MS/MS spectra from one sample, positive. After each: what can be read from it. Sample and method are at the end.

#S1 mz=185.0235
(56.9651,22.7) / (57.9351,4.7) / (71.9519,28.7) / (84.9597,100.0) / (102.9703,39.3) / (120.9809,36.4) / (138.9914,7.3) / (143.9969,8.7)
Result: Likely inorganic or metal-containing ion. Estimated probability 0.80. RT 2195 s.

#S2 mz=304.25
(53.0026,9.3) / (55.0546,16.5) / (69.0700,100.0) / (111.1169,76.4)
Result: By mass alone: 111.1169 C8H15+, 69.0700 C5H9+, 55.0546 C4H7+. No formula scored well. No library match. RT 2192 s.

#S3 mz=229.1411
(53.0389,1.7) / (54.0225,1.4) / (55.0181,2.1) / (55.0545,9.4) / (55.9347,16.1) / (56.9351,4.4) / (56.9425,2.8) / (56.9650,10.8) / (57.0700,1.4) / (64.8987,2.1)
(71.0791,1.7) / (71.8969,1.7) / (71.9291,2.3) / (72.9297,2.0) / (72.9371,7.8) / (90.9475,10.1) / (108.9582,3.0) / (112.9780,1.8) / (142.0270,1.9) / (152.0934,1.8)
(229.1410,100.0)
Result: By mass alone: 152.0934 C6H10N5+, 57.0700 C4H9+. No formula scored well. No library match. RT 2189 s.

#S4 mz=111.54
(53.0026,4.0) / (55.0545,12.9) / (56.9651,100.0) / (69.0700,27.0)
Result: No formula scored well. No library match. RT 2193 s.

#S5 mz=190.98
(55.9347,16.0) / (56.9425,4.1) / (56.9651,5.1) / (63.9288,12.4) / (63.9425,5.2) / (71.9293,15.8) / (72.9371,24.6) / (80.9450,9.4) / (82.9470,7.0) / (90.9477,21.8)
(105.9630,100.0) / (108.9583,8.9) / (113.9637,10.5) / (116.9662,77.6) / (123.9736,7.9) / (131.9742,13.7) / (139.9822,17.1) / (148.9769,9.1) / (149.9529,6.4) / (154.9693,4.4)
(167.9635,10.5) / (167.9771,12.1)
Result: Likely inorganic or metal-containing ion. Estimated probability 0.80. RT 2191 s.

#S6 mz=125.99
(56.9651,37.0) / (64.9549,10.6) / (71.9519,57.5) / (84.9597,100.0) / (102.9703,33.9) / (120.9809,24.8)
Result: Likely inorganic or metal-containing ion. Estimated probability 0.80. RT 2194 s.

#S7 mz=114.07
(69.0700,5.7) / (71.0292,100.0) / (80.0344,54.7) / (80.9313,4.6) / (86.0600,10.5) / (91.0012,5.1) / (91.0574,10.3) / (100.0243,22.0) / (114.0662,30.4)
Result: No formula scored well. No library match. RT 2191 s.

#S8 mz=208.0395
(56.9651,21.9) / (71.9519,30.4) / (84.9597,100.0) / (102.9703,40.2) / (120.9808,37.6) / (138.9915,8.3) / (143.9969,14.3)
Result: Likely inorganic or metal-containing ion. Estimated probability 0.80. RT 2191 s.

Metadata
MS platform: Q Exactive
Study design: Reference metabolite standards were measured by pHILIC and HILIC LC-MS and MS/MS for metabolite identification. Standards were split into three mixtures to limit solubility, co-elution and isomer problems.
Method: MS/MS fragmentation, positive mode
Material: metabolite standard mixture 2 (amino acids, organic acids, sugars, lactones, carnitine, choline)
Run type: standard
Dataset: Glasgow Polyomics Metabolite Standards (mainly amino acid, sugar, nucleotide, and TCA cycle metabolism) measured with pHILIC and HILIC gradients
Keywords: Metabolite Standards, Reference Compounds, Amino acids, Sugars, TCA cycle intermediates, pHILIC
